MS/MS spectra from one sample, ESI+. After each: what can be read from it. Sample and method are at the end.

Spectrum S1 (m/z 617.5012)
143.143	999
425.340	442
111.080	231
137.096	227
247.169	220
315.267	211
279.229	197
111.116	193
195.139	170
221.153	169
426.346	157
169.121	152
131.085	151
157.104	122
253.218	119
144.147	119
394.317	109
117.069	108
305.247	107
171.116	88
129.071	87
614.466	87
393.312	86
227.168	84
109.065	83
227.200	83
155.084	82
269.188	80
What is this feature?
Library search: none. No formula scored well. Low-mass fragments fit 131.085 C10H11+, 129.071 C10H9+, 117.069 C9H9+, 111.116 C8H15+. Eluted at 8.7 min.

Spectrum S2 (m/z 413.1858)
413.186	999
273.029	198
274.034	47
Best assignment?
[M+Na]+ of C22H31O4P; best candidate, uncertain: Isodecyl diphenyl phosphate, CC(C)CCCCCCCOP(=O)(Oc1ccccc1)Oc1ccccc1. Likely class: Organic phosphoric acids and derivatives. Eluted at 8.4 min.
Peaks: 413.186 precursor; 273.029 C12H11NaO4P+
Possible structures for C22H31O4P [M+Na]+ (probability): 56% Isodecyl diphenyl phosphate, CC(C)CCCCCCCOP(=O)(Oc1ccccc1)Oc1ccccc1; 10% decyl diphenyl phosphate, CCCCCCCCCCOP(=O)(Oc1ccccc1)Oc1ccccc1; 3% 3,7-dimethyloctyl diphenyl phosphate, CC(C)CCCC(C)CCOP(=O)(Oc1ccccc1)Oc1ccccc1; 31% other

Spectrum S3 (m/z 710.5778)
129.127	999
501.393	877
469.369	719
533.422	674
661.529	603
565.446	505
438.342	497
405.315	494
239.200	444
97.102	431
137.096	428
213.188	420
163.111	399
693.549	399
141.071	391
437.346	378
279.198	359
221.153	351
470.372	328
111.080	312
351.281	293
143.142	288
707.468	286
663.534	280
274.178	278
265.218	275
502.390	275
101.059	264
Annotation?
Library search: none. No formula scored well. Precursor loses NH3 to 693.549. Low-mass fragments fit 137.096 C9H13O+. Eluted at 8.3 min.

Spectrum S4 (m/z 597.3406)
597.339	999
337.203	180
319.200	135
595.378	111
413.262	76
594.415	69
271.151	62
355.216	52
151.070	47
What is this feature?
Ion formula C33H50NaO8+; adduct and structure open. This ion alone may not settle the call. Eluted at 8.1 min.

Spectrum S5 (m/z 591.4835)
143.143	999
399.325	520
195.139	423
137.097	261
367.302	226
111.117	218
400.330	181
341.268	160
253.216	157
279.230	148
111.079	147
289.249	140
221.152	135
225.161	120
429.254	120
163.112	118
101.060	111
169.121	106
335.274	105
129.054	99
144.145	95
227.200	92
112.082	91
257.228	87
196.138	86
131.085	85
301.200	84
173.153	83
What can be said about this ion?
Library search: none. No formula scored well. Low-mass fragments fit 163.112 C11H15O+, 137.097 C9H13O+, 131.085 C10H11+, 111.117 C8H15+. Eluted at 8.5 min.

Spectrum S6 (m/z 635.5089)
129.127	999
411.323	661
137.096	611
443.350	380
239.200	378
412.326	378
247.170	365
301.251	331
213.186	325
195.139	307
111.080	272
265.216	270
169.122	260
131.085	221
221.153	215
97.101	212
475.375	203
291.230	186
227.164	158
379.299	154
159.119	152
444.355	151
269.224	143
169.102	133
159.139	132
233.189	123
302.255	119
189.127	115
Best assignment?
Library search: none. No formula scored well. Low-mass fragments fit 169.102 C13H13+, 159.139 C9H19O2+, 131.085 C10H11+, 97.101 C7H13+. Eluted at 8.1 min.

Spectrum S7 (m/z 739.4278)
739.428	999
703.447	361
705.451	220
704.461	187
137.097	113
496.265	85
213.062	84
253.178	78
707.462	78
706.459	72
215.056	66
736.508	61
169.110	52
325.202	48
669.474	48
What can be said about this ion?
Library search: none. No formula scored well. Precursor loses HCl to 703.447. Low-mass fragments fit 137.097 C9H13O+. Eluted at 8.3 min.

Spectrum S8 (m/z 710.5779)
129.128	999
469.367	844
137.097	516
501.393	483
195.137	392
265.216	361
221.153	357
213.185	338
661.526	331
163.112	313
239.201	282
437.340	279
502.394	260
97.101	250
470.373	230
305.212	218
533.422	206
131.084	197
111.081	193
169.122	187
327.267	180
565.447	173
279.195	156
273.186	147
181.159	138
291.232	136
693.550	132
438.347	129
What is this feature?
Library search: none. No formula scored well. Precursor loses NH3 to 693.550. Low-mass fragments fit 137.097 C9H13O+, 111.081 C7H11O+, 97.101 C7H13+. Eluted at 8.3 min.

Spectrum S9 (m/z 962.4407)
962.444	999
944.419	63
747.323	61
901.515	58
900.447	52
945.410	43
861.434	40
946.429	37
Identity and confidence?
Ion formula probably C45H73N5NaO10S3+. This ion alone may not settle the call. Eluted at 8.4 min.
Peaks: 962.444 precursor; 945.410 C45H70N4NaO10S3+ (NH3 lost); 900.447 C45H71N3NaO10S2+ (H2N2S lost)

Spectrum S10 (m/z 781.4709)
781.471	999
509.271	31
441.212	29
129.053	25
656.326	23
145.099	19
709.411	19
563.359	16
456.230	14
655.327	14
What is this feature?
Ion formula probably C40H70NaO13+. This ion alone may not settle the call. Eluted at 8.6 min.
Peaks: 781.471 precursor; 655.327 C31H52NaO13+; 441.212 C22H33O9+; 129.053 C4H10NaO3+

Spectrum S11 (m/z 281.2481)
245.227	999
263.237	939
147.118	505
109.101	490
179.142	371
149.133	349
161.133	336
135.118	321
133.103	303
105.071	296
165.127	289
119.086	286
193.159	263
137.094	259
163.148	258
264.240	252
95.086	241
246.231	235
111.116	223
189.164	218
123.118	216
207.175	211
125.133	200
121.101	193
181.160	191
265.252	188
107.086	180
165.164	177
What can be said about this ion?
Likely formula C18H32O2 ([M+H]+, ion C18H33O2+). Eluted at 8.1 min.
Peaks: 263.237 C18H31O+ (H2O lost); 245.227 C18H29+ (2 H2O lost); 207.175 C14H23O+ (C4H10O lost); 193.159 C13H21O+ (C5H12O lost); 179.142 C12H19O+; 165.164 C12H21+; 165.127 C11H17O+; 163.148 C12H19+; 149.133 C11H17+; 147.118 C11H15+; 135.118 C10H15+; 125.133 C9H17+; 121.101 C9H13+; 119.086 C9H11+; 111.116 C8H15+; 109.101 C8H13+; 107.086 C8H11+; 105.071 C8H9+; 95.086 C7H11+

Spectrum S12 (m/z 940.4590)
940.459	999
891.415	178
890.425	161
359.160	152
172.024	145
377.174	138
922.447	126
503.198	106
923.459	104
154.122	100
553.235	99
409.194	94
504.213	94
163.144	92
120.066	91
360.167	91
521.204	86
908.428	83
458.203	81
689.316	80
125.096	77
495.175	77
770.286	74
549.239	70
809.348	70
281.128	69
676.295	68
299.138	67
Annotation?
Ion formula probably C45H74N5O10S3+. Eluted at 8.4 min.
Peaks: 940.459 precursor; 923.459 C45H73N5O9S3+•; 922.447 C45H72N5O9S3+ (H2O lost); 908.428 C44H70N5O9S3+ (CH4O lost); 890.425 C44H68N5O8S3+ (CH6O2 lost); 770.286 C35H52N3O10S3+; 163.144 C7H19N2O2+; 154.122 C9H16NO+; 125.096 C8H13O+; 120.066 C4H10NO3+

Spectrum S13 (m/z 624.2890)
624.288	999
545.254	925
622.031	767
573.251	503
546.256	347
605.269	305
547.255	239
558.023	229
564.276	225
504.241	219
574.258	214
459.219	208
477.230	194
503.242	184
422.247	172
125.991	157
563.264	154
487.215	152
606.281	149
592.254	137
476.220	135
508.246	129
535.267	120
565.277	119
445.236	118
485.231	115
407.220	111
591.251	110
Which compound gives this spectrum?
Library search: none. No formula scored well. Eluted at 9.4 min.

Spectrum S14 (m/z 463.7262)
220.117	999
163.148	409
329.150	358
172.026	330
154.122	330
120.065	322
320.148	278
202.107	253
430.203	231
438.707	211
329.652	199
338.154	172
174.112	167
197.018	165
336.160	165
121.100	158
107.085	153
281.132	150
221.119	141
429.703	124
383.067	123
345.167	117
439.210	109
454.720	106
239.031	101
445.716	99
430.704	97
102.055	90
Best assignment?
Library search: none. No formula scored well. Low-mass fragments fit 163.148 C12H19+, 120.065 C4H10NO3+, 102.055 C4H8NO2+. Eluted at 8.0 min.

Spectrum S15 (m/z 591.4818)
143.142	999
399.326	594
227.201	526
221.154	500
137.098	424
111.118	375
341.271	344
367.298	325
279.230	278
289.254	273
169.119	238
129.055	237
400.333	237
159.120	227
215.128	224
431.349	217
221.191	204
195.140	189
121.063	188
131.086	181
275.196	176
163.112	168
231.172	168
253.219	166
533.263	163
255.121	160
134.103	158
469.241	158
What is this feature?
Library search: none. No formula scored well. Low-mass fragments fit 163.112 C11H15O+, 131.086 C10H11+. Eluted at 8.5 min.

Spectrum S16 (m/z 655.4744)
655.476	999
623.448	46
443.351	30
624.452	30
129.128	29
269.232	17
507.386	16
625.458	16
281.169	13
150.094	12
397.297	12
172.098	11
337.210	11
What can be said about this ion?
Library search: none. No formula scored well. Precursor loses CH4O to 623.448. Low-mass fragments fit 129.128 C8H17O+. Eluted at 8.2 min.

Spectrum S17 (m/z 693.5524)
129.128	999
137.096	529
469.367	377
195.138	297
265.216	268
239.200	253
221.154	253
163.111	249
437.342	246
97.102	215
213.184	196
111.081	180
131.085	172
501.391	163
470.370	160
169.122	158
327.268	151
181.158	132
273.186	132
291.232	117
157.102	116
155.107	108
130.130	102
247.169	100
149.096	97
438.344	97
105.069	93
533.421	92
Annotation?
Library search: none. No formula scored well. Low-mass fragments fit 157.102 C12H13+, 131.085 C10H11+, 129.128 C8H17O+, 111.081 C7H11O+, 105.069 C8H9+, 97.102 C7H13+. Eluted at 8.3 min.

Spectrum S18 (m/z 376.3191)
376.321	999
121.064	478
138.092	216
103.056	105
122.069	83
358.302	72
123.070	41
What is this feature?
Likely N-[2-(4-hydroxyphenyl)ethyl]hexadecanamide, CCCCCCCCCCCCCCCC(=O)NCCc1ccc(O)cc1 or a close isomer (C24H41NO2, [M+H]+). Likely class: Phenols. Eluted at 8.2 min.
Peaks: 376.321 precursor; 138.092 C8H12NO+; 121.064 C8H9O+
Possible structures for C24H41NO2 [M+H]+ (probability): 47% N-[2-(4-hydroxyphenyl)ethyl]hexadecanamide, CCCCCCCCCCCCCCCC(=O)NCCc1ccc(O)cc1; 53% other

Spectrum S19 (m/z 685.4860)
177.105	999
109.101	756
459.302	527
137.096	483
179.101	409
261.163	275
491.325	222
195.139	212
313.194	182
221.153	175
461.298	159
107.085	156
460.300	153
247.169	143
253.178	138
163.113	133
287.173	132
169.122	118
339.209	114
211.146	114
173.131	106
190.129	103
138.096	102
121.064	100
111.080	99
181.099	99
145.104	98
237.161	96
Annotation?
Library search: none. No formula scored well. Low-mass fragments fit 109.101 C8H13+. Eluted at 8.0 min.

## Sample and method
Species: Cyanobacteria
MS platform: maXis
Data set: Cyanobacteria Plate 32 33 34
